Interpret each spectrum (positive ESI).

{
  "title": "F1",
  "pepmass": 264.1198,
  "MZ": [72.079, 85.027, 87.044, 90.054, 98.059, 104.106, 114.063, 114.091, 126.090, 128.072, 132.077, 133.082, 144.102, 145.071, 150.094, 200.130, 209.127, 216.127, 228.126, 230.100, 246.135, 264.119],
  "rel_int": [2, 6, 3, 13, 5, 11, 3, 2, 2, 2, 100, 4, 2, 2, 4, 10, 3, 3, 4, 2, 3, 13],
  "annotation": ["", "C4H5O2+", "", "C3H8NO2+", "C5H8NO+", "C5H14NO+", "", "", "", "", "C4H10N3O2+", "", "", "", "", "", "", "", "", "", "", "precursor"]
}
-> Best ion formula, uncertain: C9H18N3O6+. Confidence 0.51. It comes off at 19 s.

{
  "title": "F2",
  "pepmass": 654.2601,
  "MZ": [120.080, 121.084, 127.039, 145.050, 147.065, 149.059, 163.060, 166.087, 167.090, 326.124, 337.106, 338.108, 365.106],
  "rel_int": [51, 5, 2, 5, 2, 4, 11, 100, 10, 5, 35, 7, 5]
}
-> Candidate ion formulas, none certain: C27H44NO17+ 0.29; C34H40NO12+ 0.10. It comes off at 32 s.

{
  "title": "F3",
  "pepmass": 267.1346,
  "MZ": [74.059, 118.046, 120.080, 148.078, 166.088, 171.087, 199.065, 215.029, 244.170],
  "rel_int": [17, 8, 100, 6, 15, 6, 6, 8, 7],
  "annotation": ["C3H8NO+", "", "C8H10N+", "", "C9H12NO2+", "", "", "", ""]
}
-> [M+H]+ of C13H18N2O4; a weak lead is H-Thr-Phe-OH, CC(O)C(N)C(=O)NC(Cc1ccccc1)C(=O)O or something close to it. Likely class: Carboxylic acids and derivatives. Confidence 0.51. It comes off at 62 s.
Ranked candidates for C13H18N2O4 [M+H]+: H-Thr-Phe-OH, CC(O)C(N)C(=O)NC(Cc1ccccc1)C(=O)O: 12%; none of these: 88%

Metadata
Organism or sample type: Homo sapiens
MS platform: maXis
Preparation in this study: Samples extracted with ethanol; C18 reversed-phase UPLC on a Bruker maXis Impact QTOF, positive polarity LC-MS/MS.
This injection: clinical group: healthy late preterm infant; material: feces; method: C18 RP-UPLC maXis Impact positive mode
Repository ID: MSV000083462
